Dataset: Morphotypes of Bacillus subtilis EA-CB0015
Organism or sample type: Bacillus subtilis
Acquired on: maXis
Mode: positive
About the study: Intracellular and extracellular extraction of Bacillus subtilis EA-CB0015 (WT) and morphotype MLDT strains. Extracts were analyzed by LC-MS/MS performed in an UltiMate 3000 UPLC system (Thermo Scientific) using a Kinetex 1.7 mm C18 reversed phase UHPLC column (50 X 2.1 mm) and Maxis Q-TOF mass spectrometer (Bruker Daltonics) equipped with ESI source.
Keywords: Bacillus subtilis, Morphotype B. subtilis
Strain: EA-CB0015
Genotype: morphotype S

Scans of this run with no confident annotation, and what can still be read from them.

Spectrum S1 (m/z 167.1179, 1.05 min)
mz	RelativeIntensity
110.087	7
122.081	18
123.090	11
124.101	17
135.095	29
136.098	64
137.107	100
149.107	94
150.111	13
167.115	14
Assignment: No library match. No confident formula. Neutral losses: H2O to 149.107.

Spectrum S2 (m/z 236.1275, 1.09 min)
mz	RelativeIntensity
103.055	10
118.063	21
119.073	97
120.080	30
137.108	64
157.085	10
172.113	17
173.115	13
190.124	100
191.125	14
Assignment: Likely formula C13H17NO3 ([M+H]+, ion C13H18NO3+). (p = 0.84).
Peaks:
  190.124 C12H16NO+ (loss of CH2O2)
  172.113 C12H14N+ (loss of CH2O2 + H2O)
  157.085 C8H13O3+ (loss of C5H5N)
  120.080 C8H10N+ (loss of C5H8O3)
  103.055 C8H7+ (loss of C5H11NO3)

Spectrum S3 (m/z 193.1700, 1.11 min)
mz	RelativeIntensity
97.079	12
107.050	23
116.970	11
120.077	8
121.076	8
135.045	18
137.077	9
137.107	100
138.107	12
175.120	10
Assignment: Likely formula C12H20N2 ([M+H]+, ion C12H21N2+). (p = 0.80).
Peaks:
  137.107 C8H13N2+ (loss of C4H8)
  121.076 C7H9N2+ (loss of C5H12)

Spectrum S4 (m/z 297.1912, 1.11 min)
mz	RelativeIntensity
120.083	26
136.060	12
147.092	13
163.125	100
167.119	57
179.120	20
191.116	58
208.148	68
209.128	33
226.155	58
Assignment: Best ion formula, uncertain: C14H25N4O3+. This scan alone may not settle the call. (p = 0.79).
Peaks:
  226.155 C11H20N3O2+ (loss of C3H5NO)
  209.128 C11H17N2O2+ (loss of C3H8N2O)
  191.116 C6H15N4O3+ (loss of C8H10)
  167.119 C9H15N2O+ (loss of C5H10N2O2)
  163.125 C10H15N2+ (loss of C4H10N2O3)
  147.092 C9H11N2+ (loss of C5H14N2O3)

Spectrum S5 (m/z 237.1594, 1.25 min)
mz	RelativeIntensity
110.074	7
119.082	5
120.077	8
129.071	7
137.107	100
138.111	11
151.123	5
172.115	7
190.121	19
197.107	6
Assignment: Best ion formula, uncertain: C13H21N2O2+. (p = 0.60).
Peaks:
  151.123 C9H15N2+ (loss of C4H6O2)
  137.107 C8H13N2+ (loss of C5H8O2)
  129.071 C10H9+ (loss of C3H12N2O2)
  119.082 C4H11N2O2+ (loss of C9H10)

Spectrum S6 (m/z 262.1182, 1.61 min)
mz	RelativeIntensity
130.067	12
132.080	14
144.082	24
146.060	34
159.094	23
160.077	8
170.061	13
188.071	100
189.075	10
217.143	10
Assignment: [M+H]+ of C13H15N3O3; a weak lead is Glycyl-tryptophan, NCC(=O)NC(Cc1c[nH]c2ccccc12)C(=O)O or something close to it. (p = 0.63).
Candidates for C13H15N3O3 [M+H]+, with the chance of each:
  Glycyl-tryptophan, NCC(=O)NC(Cc1c[nH]c2ccccc12)C(=O)O, p=0.63
  3-(1H-indol-3-yl)-2-(methylcarbamoylamino)propanoic acid, CNC(=O)NC(Cc1c[nH]c2ccccc12)C(=O)O, p=0.08
  not listed, p=0.29
Peaks:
  188.071 C11H10NO2+ (loss of C2H6N2O)
  170.061 C11H8NO+ (loss of C2H8N2O2)
  160.077 C10H10NO+ (loss of C3H6N2O2)
  146.060 C9H8NO+ (loss of C4H8N2O2)
  144.082 C10H10N+ (loss of C3H6N2O3)
  132.080 C9H10N+ (loss of C4H6N2O3)
  130.067 C9H8N+ (loss of C4H8N2O3)

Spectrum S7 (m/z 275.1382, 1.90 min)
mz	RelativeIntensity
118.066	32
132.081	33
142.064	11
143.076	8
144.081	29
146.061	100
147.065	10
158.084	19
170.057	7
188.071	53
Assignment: [M+H]+ of C15H18N2O3; a weak lead is 3-(1H-indol-3-yl)-2-(2-methylpropanamido)propanoic acid, CC(C)C(=O)NC(Cc1c[nH]c2ccccc12)C(=O)O or something close to it. (p = 0.52).
Peaks:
  188.071 C11H10NO2+ (loss of C4H9NO)
  146.061 C9H8NO+ (loss of C6H11NO2)
  144.081 C10H10N+ (loss of C5H9NO3)
  142.064 C10H8N+ (loss of C5H11NO3)
  132.081 C9H10N+ (loss of C6H9NO3)
  118.066 C8H8N+ (loss of C7H11NO3)

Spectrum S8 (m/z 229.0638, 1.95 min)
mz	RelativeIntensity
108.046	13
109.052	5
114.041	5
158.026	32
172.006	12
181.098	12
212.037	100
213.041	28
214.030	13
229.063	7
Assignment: Likely formula C9H12N2O3S ([M+H]+, ion C9H13N2O3S+). (p = 0.87).
Peaks:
  229.063 C9H13N2O3S+ (precursor)
  212.037 C9H10NO3S+ (loss of NH3)
  181.098 C9H13N2O2+ (loss of OS)
  172.006 C6H6NO3S+ (loss of C3H7N)
  158.026 C6H8NO2S+ (loss of C3H5NO)
  108.046 C6H6NO+ (loss of C3H7NO2S)

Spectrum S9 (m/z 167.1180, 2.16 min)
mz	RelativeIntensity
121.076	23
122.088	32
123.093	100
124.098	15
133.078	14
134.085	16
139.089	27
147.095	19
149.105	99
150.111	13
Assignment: The ion is C9H15N2O+. This scan alone may not settle the call.

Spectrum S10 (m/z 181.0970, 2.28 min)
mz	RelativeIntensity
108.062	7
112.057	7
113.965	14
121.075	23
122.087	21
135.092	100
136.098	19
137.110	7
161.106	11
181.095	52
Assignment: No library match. Ranked ion formulas (unconfirmed): C9H13N2O2+ 0.49. Neutral losses: CH2O2 to 135.092.

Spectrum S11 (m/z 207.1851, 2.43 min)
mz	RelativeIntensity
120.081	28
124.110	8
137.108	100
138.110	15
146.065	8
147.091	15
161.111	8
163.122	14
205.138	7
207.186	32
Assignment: Likely formula C13H22N2 ([M+H]+, ion C13H23N2+). (p = 0.83).
Peaks:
  207.186 C13H23N2+ (precursor)
  163.122 C10H15N2+ (loss of C3H8)
  137.108 C8H13N2+ (loss of C5H10)
  120.081 C8H10N+ (loss of C5H13N)

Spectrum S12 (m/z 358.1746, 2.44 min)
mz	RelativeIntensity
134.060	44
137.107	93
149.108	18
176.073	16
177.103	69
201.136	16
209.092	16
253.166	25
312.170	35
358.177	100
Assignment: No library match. Ranked ion formulas (unconfirmed): C19H24N3O4+ 0.86. Top candidate: [M+H]+ of C19H23N3O4. Under C19H24N3O4+: peaks explained: 312.170 C18H22N3O2+, 209.092 C10H13N2O3+, 177.103 C10H13N2O+, 176.073 C10H10NO2+, 149.108 C9H13N2+, 137.107 C8H13N2+, 134.060 C8H8NO+. Neutral losses: CH2O2 to 312.170.

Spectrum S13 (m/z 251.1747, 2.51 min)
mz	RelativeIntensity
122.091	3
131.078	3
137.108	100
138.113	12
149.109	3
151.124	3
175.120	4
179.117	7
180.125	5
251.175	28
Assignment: Best ion formula, uncertain: C14H23N2O2+. (p = 0.87).
Peaks:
  251.175 C14H23N2O2+ (precursor)
  179.117 C10H15N2O+ (loss of C4H8O)
  137.108 C8H13N2+ (loss of C6H10O2)

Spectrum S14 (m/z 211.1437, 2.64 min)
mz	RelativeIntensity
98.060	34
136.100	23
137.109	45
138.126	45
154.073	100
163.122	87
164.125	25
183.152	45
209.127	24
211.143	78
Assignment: [M+H]+ of C11H18N2O2; a weak lead is Cyclo(proline-leucine), CC(C)CC1NC(=O)C2CCCN2C1=O or something close to it. (p = 0.57).
Candidates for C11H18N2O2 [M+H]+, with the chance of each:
  Cyclo(proline-leucine), CC(C)CC1NC(=O)C2CCCN2C1=O, p=0.57
  not listed, p=0.43
Peaks:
  211.143 C11H19N2O2+ (precursor)
  163.122 C10H15N2+ (loss of CH4O2)
  137.109 C8H13N2+ (loss of C3H6O2)
  98.060 C5H8NO+ (loss of C6H11NO)

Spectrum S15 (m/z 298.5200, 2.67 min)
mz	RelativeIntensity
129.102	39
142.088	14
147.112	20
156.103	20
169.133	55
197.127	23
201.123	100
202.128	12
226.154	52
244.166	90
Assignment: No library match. No confident formula.

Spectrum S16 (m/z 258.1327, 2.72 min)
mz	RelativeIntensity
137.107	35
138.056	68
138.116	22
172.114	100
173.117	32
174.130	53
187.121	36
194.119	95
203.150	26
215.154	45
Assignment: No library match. Ranked ion formulas (unconfirmed): C12H20NO5+ 0.70. Top candidate: [M+H]+ of C12H19NO5. Under C12H20NO5+: peaks explained: 194.119 C11H16NO2+, 138.056 C7H8NO2+. Neutral losses: CH2O2 + H2O to 194.119.

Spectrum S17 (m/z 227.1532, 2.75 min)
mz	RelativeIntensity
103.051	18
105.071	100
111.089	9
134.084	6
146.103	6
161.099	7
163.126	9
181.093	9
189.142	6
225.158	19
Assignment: Likely formula C15H18N2 ([M+H]+, ion C15H19N2+). This scan alone may not settle the call. (p = 0.81).
Peaks:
  105.071 C8H9+ (loss of C7H10N2)

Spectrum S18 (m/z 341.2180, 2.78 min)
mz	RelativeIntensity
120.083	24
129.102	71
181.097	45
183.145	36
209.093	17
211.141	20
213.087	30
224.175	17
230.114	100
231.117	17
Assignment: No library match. Ranked ion formulas (unconfirmed): C16H29N4O4+ 0.10.

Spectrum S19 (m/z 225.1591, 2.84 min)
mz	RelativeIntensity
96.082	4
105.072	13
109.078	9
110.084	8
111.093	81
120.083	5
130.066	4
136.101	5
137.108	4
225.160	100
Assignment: Likely formula C12H20N2O2 ([M+H]+, ion C12H21N2O2+). (p = 0.81).
Peaks:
  225.160 C12H21N2O2+ (precursor)
  137.108 C8H13N2+ (loss of C4H8O2)
  130.066 C9H8N+ (loss of C3H13NO2)
  111.093 C6H11N2+ (loss of C6H10O2)
  109.078 C6H9N2+ (loss of C6H12O2)
  96.082 C6H10N+ (loss of C6H11NO2)

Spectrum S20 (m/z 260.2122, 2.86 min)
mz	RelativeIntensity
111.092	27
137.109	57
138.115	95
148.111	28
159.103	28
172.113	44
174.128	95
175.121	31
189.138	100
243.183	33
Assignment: Likely formula C16H25N3 ([M+H]+, ion C16H26N3+). (p = 0.76).
Peaks:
  189.138 C12H17N2+ (loss of C4H9N)
  174.128 C12H16N+ (loss of C4H10N2)
  172.113 C12H14N+ (loss of C4H12N2)
  148.111 C10H14N+ (loss of C6H12N2)
  137.109 C8H13N2+ (loss of C8H13N)
  111.092 C6H11N2+ (loss of C10H15N)

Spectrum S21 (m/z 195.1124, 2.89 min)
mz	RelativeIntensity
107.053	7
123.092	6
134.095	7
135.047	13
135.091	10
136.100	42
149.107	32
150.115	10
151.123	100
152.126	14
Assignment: Likely formula C10H14N2O2 ([M+H]+, ion C10H15N2O2+). (p = 0.85).
Peaks:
  151.123 C9H15N2+ (loss of CO2)
  149.107 C9H13N2+ (loss of CH2O2)
  135.091 C8H11N2+ (loss of C2H4O2)
  123.092 C7H11N2+ (loss of C3H4O2)

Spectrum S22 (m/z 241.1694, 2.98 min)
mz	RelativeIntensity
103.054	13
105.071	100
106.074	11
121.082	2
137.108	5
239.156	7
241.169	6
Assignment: Likely formula C16H20N2 ([M+H]+, ion C16H21N2+). (p = 0.75).
Candidates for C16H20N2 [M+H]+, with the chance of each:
  1,2-bis(2-phenylethyl)hydrazine, c1ccc(CCNNCCc2ccccc2)cc1, p=0.10
  not listed, p=0.90
Peaks:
  241.169 C16H21N2+ (precursor)
  137.108 C8H13N2+ (loss of C8H8)
  105.071 C8H9+ (loss of C8H12N2)
  103.054 C8H7+ (loss of C8H14N2)

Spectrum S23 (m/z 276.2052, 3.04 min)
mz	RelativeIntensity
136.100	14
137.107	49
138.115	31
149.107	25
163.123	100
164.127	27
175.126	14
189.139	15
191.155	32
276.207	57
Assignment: Best ion formula, uncertain: C16H26N3O+. (p = 0.75).
Peaks:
  276.207 C16H26N3O+ (precursor)
  191.155 C12H19N2+ (loss of C4H7NO)
  189.139 C12H17N2+ (loss of C4H9NO)
  163.123 C10H15N2+ (loss of C6H11NO)
  149.107 C9H13N2+ (loss of C7H13NO)
  137.107 C8H13N2+ (loss of C8H13NO)

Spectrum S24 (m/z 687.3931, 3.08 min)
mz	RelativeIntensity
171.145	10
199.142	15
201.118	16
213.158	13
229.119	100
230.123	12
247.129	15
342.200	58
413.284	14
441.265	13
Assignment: Likely formula C31H54N6O11 ([M+H]+, ion C31H55N6O11+). This scan alone may not settle the call. (p = 0.87).
Peaks:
  441.265 C16H37N6O8+

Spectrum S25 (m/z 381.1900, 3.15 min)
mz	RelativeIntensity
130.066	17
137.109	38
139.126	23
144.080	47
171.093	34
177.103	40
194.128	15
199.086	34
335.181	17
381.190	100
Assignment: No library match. No confident formula. Fragments with one fitting formula: 137.109 C8H13N2+, 130.066 C9H8N+.

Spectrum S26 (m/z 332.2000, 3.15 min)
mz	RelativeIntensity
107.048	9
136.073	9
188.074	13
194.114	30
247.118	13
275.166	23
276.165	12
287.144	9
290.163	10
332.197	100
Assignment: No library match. No confident formula. Neutral losses: C2H7N to 287.144.

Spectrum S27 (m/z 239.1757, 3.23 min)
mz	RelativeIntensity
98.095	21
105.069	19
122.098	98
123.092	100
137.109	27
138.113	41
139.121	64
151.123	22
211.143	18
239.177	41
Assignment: Likely formula C13H22N2O2 ([M+H]+, ion C13H23N2O2+). (p = 0.87).
Peaks:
  239.177 C13H23N2O2+ (precursor)
  211.143 C11H19N2O2+ (loss of C2H4)
  151.123 C9H15N2+ (loss of C4H8O2)
  137.109 C8H13N2+ (loss of C5H10O2)
  123.092 C7H11N2+ (loss of C6H12O2)
  122.098 C8H12N+ (loss of C5H11NO2)
  105.069 C8H9+ (loss of C5H14N2O2)

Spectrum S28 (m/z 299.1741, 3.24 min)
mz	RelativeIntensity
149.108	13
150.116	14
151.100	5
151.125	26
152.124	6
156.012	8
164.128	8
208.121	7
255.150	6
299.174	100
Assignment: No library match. No confident formula. Fragments with one fitting formula: 164.128 C7H18NO3+, 151.125 C9H15N2+.

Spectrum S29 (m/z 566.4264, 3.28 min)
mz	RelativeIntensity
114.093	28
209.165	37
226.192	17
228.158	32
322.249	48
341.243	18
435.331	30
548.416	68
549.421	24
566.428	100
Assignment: Tentatively O=C1CCCCCNC(=O)CCCCCNC(=O)CCCCCNC(=O)CCCCCNC(=O)CCCCCN1 (C30H55N5O5, [M+H]+). This scan alone may not settle the call. (p = 0.53).
Candidates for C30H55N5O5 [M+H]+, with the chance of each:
  O=C1CCCCCNC(=O)CCCCCNC(=O)CCCCCNC(=O)CCCCCNC(=O)CCCCCN1, p=0.53
  not listed, p=0.47
Peaks:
  566.428 C30H56N5O5+ (precursor)
  548.416 C30H54N5O4+ (loss of H2O)
  435.331 C24H43N4O3+ (loss of C6H13NO2)
  341.243 C18H33N2O4+
  322.249 C18H32N3O2+
  226.192 C12H24N3O+
  209.165 C12H21N2O+

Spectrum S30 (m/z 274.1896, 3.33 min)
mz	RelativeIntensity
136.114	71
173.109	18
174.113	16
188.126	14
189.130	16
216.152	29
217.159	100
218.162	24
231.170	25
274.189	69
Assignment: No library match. Ranked ion formulas (unconfirmed): C16H24N3O+ 0.36. Fragments with one fitting formula: 136.114 C9H14N+.
